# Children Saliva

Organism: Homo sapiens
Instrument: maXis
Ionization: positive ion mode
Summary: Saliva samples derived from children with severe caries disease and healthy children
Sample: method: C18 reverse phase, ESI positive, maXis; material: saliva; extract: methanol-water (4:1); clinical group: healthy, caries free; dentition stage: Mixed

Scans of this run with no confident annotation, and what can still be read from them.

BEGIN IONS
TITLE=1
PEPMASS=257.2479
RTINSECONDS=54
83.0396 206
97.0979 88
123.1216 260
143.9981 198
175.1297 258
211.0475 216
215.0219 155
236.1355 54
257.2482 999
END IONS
The ion is C16H33O2+. This scan alone may not settle the call. Much of the strong signal is not assigned to this ion.

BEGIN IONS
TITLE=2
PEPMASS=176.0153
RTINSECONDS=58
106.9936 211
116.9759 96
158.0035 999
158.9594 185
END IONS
Reads as inorganic or metal-containing ion. This scan alone may not settle the call. Confidence 0.62.

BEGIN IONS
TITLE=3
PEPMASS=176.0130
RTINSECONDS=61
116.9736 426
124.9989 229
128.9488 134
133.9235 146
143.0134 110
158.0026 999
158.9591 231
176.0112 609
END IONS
Reads as inorganic or metal-containing ion. This scan alone may not settle the call. Confidence 0.67.

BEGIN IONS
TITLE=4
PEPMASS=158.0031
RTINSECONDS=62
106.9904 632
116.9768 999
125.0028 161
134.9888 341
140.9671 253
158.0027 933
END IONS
Reads as inorganic or metal-containing ion. This scan alone may not settle the call. Confidence 0.66.

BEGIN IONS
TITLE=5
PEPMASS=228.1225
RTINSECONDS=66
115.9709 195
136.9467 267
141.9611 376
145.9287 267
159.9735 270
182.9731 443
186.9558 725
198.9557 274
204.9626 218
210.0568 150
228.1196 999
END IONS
Ion formula probably C9H19NNaO4+. This ion alone may not settle the call. Much of the strong signal is not assigned to this ion.

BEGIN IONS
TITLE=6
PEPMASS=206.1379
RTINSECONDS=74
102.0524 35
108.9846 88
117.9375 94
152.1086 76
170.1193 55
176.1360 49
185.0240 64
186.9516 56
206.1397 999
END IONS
Ion formula probably C9H20NO4+. This scan alone may not settle the call.

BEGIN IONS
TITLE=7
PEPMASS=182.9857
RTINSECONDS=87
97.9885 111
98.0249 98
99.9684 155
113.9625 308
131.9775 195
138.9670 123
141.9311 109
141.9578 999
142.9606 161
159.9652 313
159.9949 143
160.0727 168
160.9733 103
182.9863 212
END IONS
Reads as inorganic or metal-containing ion. Confidence 0.80.

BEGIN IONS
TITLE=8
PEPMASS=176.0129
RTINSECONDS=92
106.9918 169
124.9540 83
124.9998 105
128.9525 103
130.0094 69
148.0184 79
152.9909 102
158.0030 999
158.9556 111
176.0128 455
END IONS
Probably not a sample metabolite as such: iron adduct ion, FeC5H12O3+. This scan alone may not settle the call. Confidence 0.71.

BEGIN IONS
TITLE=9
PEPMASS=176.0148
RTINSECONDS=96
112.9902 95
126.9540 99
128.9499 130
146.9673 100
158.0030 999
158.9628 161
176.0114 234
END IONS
Probably not a sample metabolite as such: iron adduct ion, FeC5H12O3+. This scan alone may not settle the call. Confidence 0.59.

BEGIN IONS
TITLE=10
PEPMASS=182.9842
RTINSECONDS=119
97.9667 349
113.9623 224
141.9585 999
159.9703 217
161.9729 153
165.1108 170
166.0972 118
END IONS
Reads as inorganic or metal-containing ion. Confidence 0.80.

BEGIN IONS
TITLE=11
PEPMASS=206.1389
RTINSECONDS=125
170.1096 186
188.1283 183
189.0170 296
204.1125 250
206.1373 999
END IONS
Mass differences fit H2O to 188.1283. The ion is C9H20NO4+. This scan alone may not settle the call.

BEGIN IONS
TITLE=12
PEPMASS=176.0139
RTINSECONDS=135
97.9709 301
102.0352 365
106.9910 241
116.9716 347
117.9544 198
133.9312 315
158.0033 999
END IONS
Probably not a sample metabolite as such: iron adduct ion, FeC5H12O3+. This scan alone may not settle the call. Confidence 0.67.

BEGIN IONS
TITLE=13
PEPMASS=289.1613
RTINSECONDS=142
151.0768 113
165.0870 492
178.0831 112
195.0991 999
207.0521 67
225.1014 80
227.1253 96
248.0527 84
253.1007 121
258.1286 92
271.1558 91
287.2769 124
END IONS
C10H21N6O4+; most likely C10H20N6O4 as [M+H]+. No structure assigned. Class: Organooxygen compounds. Confidence 0.90.
Possible structures for C10H20N6O4 [M+H]+ (probability): 0.50 COCN(CO)c1nc(N)nc(N(COC)COC)n1; 0.13 COCNc1nc(NCOC)nc(N(CO)COC)n1; 0.37 something else

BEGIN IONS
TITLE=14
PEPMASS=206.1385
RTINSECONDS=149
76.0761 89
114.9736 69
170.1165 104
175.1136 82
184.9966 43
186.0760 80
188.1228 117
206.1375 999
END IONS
Mass differences fit 2 H2O to 170.1165. The ion is C9H20NO4+.

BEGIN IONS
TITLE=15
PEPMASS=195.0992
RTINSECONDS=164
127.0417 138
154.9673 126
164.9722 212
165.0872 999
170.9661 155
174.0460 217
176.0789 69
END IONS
Mass differences fit CH2O to 165.0872. Ion formula probably C9H16NaO3+. This scan alone may not settle the call.

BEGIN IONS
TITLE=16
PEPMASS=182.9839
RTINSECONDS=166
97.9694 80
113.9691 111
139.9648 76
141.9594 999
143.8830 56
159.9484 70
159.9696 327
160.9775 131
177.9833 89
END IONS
Reads as inorganic or metal-containing ion. Confidence 0.80.
